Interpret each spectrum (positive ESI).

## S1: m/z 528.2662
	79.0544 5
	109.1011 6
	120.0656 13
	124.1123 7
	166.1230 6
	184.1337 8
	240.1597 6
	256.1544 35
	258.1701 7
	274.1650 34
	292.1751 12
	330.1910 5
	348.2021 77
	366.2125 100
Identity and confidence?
Precursor loses C6H10O5 to 366.2125, C6H12O6 to 348.2021. C22H42NO13+; most likely C22H41NO13 as [M+H]+. No structure assigned. RT = 123 s

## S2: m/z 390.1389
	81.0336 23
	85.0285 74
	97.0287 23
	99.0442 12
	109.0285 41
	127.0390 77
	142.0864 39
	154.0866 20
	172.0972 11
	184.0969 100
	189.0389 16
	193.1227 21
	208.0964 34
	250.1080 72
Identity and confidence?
Fragments with one fitting formula: 154.0866 C8H12NO2+, 142.0864 C7H12NO2+, 127.0390 C6H7O3+, 109.0285 C6H5O2+, 99.0442 C5H7O2+, 97.0287 C5H5O2+, 85.0285 C4H5O2+, 81.0336 C5H5O+. Candidate ion formulas, none certain: C16H24NO10+ (92% of fragment height). RT = 123 s

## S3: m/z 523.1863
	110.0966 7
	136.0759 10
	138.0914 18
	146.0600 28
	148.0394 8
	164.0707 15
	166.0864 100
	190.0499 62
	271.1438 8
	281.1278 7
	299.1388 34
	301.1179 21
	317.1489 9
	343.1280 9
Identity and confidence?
Fragments with one fitting formula: 138.0914 C8H12NO+, 136.0759 C8H10NO+, 110.0966 C7H12N+. Candidate ion formulas, none certain: C31H27N2O6+ (100% of fragment height). RT = 125 s

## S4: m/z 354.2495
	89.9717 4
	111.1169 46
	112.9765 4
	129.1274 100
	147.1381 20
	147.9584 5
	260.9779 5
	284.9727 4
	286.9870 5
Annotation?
Fragments with one fitting formula: 147.1381 C8H19O2+, 129.1274 C8H17O+, 111.1169 C8H15+. Candidate ion formulas, none certain: C16H36NO7+ (63% of fragment height). RT = 125 s

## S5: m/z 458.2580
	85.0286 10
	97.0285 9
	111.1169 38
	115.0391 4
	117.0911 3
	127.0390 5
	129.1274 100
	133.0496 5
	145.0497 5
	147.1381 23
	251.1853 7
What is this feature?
Fragments with one fitting formula: 147.1381 C8H19O2+, 145.0497 C6H9O4+, 129.1274 C8H17O+, 127.0390 C6H7O3+, 111.1169 C8H15+, 97.0285 C5H5O2+, 85.0286 C4H5O2+. Candidate ion formulas, none certain: C23H40NO6S+ (90% of fragment height). If right, neutral C23H39NO6S, [M+H]+. RT = 126 s

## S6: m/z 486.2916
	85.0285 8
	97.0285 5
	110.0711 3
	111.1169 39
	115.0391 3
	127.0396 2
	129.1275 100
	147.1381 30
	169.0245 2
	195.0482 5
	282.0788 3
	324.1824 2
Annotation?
C21H44NO11+; most likely C21H40O11 as [M+NH4]+. No structure assigned. RT = 126 s

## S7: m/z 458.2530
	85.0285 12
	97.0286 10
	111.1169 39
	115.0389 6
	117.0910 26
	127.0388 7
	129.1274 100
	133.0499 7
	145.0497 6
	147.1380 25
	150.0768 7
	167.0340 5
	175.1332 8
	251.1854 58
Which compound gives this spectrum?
Fragments with one fitting formula: 147.1380 C8H19O2+, 133.0499 C5H9O4+, 129.1274 C8H17O+, 127.0388 C6H7O3+, 117.0910 C6H13O2+, 111.1169 C8H15+, 97.0286 C5H5O2+, 85.0285 C4H5O2+. Candidate ion formulas, none certain: C26H36NO6+ (91% of fragment height). RT = 127 s

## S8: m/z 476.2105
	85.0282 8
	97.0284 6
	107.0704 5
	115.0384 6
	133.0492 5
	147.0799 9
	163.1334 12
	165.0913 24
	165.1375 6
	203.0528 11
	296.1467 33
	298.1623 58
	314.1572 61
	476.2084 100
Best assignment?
Precursor loses C6H10O5 to 314.1572, C6H12O6 to 296.1467. C19H35NNaO11+; most likely C19H35NO11 as [M+Na]+. No structure assigned. RT = 129 s

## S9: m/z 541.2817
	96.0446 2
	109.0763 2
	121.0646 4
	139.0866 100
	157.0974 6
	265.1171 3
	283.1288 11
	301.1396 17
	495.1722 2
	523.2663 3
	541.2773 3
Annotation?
Fragments with one fitting formula: 157.0974 C7H13N2O2+, 139.0866 C7H11N2O+. RT = 129 s

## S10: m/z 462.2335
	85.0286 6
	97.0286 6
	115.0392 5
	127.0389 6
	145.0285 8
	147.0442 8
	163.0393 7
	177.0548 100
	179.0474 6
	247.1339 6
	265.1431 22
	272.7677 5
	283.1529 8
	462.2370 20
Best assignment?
Best ion formula, uncertain: C21H36NO10+. RT = 130 s

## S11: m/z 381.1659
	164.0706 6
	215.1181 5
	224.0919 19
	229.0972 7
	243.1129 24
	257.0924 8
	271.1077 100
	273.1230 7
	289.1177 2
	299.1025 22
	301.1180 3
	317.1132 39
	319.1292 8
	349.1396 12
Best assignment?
Precursor loses CH4O to 349.1396. Best ion formula, uncertain: C18H25N2O7+. A better scan would help confirm this. RT = 131 s

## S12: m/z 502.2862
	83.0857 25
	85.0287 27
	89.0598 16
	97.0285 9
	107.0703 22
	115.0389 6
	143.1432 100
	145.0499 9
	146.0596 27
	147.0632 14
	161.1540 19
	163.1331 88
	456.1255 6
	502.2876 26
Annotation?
Best ion formula, uncertain: C21H44NO12+. RT = 131 s

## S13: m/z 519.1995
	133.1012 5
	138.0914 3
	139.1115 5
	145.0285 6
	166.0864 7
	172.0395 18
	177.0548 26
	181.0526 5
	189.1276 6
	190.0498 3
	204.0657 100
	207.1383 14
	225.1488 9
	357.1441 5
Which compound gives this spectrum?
Best ion formula, uncertain: C25H31N2O10+. This ion alone may not settle the call. RT = 132 s

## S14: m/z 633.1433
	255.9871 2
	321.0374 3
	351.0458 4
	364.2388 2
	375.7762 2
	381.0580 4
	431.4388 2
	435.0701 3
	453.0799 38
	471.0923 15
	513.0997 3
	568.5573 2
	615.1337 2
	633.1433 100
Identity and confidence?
Precursor loses C6H12O6 to 453.0799. [M+Na]+ of C27H30O16; a weak lead is Lutonarin, O=c1cc(-c2ccc(O)c(O)c2)oc2cc(OC3OC(CO)C(O)C(O)C3O)c(C3OC(CO)C(O)C(O)C3O)c(O)c12 or something close to it. Likely class: Flavonoids. RT = 132 s.
Candidates for C27H30O16 [M+Na]+, with the chance of each: Lutonarin, O=c1cc(-c2ccc(O)c(O)c2)oc2cc(OC3OC(CO)C(O)C(O)C3O)c(C3OC(CO)C(O)C(O)C3O)c(O)c12 (0.20) | Meloside L, O=c1cc(-c2ccc(O)c(O)c2)oc2cc(O)c(C3OC(CO)C(O)C(O)C3OC3OC(CO)C(O)C(O)C3O)c(O)c12 (0.06) | 2''-O-Galactopyranosylorientin, O=c1cc(-c2ccc(O)c(O)c2)oc2c(C3OC(CO)C(O)C(O)C3OC3OC(CO)C(O)C(O)C3O)c(O)cc(O)c12 (0.04) | none of these (0.70)

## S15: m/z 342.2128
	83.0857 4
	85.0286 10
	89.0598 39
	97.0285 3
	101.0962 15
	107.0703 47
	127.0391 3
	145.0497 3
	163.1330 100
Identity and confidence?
[M+NH4]+ of C14H28O8; probably CCCCOCCOCCOC1OC(CO)C(O)C(O)C1O or a near isomer. Likely class: Organooxygen compounds. RT = 133 s.
Candidates for C14H28O8 [M+NH4]+, with the chance of each: CCCCOCCOCCOC1OC(CO)C(O)C(O)C1O (0.74) | none of these (0.26)

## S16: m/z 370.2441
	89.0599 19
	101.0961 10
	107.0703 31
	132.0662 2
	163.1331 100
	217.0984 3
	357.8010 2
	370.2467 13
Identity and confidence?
Fragments with one fitting formula: 163.1331 C8H19O3+, 107.0703 C4H11O3+, 101.0961 C6H13O+, 89.0599 C4H9O2+. Candidate ion formulas, none certain: C16H36NO8+ (77% of fragment height). If right, neutral C16H32O8, [M+NH4]+. RT = 133 s

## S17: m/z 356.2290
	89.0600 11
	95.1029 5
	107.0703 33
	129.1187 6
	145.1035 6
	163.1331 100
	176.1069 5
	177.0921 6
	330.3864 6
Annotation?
Best ion formula, uncertain: C15H34NO8+. RT = 133 s

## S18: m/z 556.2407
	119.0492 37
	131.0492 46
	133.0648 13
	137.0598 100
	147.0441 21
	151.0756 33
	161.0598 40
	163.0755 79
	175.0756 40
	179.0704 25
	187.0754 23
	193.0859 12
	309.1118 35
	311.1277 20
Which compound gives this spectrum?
[M+NH4]+ of C26H34O12; a weak lead is COc1cc(C(OC2OC(CO)C(O)C(O)C2O)C(CO)Oc2ccc(C=CCO)cc2OC)ccc1O or something close to it. RT = 134 s.
Candidates for C26H34O12 [M+NH4]+, with the chance of each: Citrusin A, COc1cc(C=CCO)ccc1OC(CO)C(O)c1ccc(OC2OC(CO)C(O)C(O)C2O)c(OC)c1 (0.30) | COc1ccc(C(OC2OC(CO)C(O)C(O)C2O)C(CO)Oc2ccc(C=CCO)cc2OC)cc1O (0.13) | COc1cc(C(OC2OC(CO)C(O)C(O)C2O)C(CO)Oc2ccc(C=CCO)cc2OC)ccc1O (0.11) | COc1cc(C(O)C(CO)Oc2ccc(C=CCOC3OC(CO)C(O)C(O)C3O)cc2OC)ccc1O (0.07) | COc1cc(C(O)C(COC2OC(CO)C(O)C(O)C2O)Oc2ccc(C=CCO)cc2OC)ccc1O (0.07) | none of these (0.32)

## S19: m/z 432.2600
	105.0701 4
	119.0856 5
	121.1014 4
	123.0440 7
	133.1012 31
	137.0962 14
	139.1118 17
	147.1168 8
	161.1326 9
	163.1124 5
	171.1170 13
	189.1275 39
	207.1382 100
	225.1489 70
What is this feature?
Fragments with one fitting formula: 171.1170 C13H15+, 161.1326 C12H17+, 147.1168 C11H15+, 139.1118 C9H15O+, 137.0962 C9H13O+, 133.1012 C10H13+, 123.0440 C7H7O2+. Candidate ion formulas, none certain: C21H38NO8+ (100% of fragment height). If right, neutral C21H34O8, [M+NH4]+. RT = 136 s

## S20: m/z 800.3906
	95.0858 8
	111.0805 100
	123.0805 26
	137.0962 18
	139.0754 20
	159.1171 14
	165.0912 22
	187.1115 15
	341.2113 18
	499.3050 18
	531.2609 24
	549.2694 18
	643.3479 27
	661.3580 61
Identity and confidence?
Fragments with one fitting formula: 165.0912 C10H13O2+, 159.1171 C12H15+, 137.0962 C9H13O+, 123.0805 C8H11O+, 111.0805 C7H11O+, 95.0858 C7H11+. RT = 138 s

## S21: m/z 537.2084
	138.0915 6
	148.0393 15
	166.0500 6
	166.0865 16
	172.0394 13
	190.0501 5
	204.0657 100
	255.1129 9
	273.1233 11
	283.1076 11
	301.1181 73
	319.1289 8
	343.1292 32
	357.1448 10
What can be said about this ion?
Precursor loses C6H12O6 to 357.1448. C25H33N2O11+; most likely C25H32N2O11 as [M+H]+. No structure assigned. RT = 138 s

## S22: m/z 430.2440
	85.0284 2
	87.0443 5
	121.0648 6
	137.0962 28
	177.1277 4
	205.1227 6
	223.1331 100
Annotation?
Best ion formula, uncertain: C21H36NO8+. RT = 139 s

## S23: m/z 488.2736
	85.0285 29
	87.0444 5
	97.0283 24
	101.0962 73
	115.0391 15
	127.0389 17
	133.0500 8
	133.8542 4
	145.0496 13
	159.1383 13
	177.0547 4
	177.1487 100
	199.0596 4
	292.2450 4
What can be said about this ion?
Fragments with one fitting formula: 159.1383 C9H19O2+, 145.0496 C6H9O4+, 133.0500 C5H9O4+, 127.0389 C6H7O3+, 115.0391 C5H7O3+, 101.0962 C6H13O+, 97.0283 C5H5O2+, 85.0285 C4H5O2+. Candidate ion formulas, none certain: C24H39N3NaO6+ (91% of fragment height). RT = 141 s

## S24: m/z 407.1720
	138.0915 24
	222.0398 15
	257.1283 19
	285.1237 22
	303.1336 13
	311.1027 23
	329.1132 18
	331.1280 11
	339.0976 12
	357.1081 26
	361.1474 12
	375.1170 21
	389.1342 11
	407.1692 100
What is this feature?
Fragments with one fitting formula: 138.0915 C8H12NO+. RT = 141 s

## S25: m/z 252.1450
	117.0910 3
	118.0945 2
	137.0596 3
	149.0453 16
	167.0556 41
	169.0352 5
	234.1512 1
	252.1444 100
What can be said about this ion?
Reads as siloxane background ion. RT = 143 s

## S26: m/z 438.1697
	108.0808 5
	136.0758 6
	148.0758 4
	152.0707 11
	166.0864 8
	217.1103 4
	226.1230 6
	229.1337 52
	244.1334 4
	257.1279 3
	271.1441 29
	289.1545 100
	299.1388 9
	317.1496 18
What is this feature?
Fragments with one fitting formula: 152.0707 C8H10NO2+, 136.0758 C8H10NO+, 108.0808 C7H10N+. Candidate ion formulas, none certain: C20H28N3O6S+ (100% of fragment height). If right, neutral C20H27N3O6S, [M+H]+. RT = 144 s

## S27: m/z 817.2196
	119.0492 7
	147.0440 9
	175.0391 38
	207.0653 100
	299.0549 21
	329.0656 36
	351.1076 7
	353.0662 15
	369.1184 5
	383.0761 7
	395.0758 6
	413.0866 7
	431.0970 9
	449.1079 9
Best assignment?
[M+H]+ of C38H40O20; a weak lead is 7-O-(6-sinapoylglucosyl)isoorientin, COc1cc(C=CC(=O)OCC2OC(Oc3cc4oc(-c5ccc(O)c(O)c5)cc(=O)c4c(O)c3C3OC(CO)C(O)C(O)C3O)C(O)C(O)C2O)cc(OC)c1O or something close to it. Likely class: Flavonoids. RT = 145 s.
Candidates for C38H40O20 [M+H]+, with the chance of each: 7-O-(6-sinapoylglucosyl)isoorientin, COc1cc(C=CC(=O)OCC2OC(Oc3cc4oc(-c5ccc(O)c(O)c5)cc(=O)c4c(O)c3C3OC(CO)C(O)C(O)C3O)C(O)C(O)C2O)cc(OC)c1O (0.27) | none of these (0.73)

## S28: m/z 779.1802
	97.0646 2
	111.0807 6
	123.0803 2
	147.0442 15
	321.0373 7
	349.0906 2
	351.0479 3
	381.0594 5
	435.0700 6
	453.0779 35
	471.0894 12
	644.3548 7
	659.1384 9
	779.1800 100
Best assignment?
The ion is C36H36NaO18+. Likely class: Flavonoids. RT = 146 s

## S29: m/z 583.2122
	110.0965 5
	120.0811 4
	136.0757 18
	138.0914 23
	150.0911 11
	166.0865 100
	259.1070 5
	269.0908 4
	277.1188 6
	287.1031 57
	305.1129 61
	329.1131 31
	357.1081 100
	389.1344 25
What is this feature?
Fragments with one fitting formula: 166.0865 C9H12NO2+, 150.0911 C9H12NO+, 138.0914 C8H12NO+, 136.0757 C8H10NO+, 110.0965 C7H12N+. Candidate ion formulas, none certain: C18H39N4O15S+ (98% of fragment height). RT = 147 s

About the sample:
Organism: Cucumis melo
Acquired on: Q Exactive
Sample metadata: material: leaf 5; treatment: Bacillus FZB42
Study: bacterized plants
Repository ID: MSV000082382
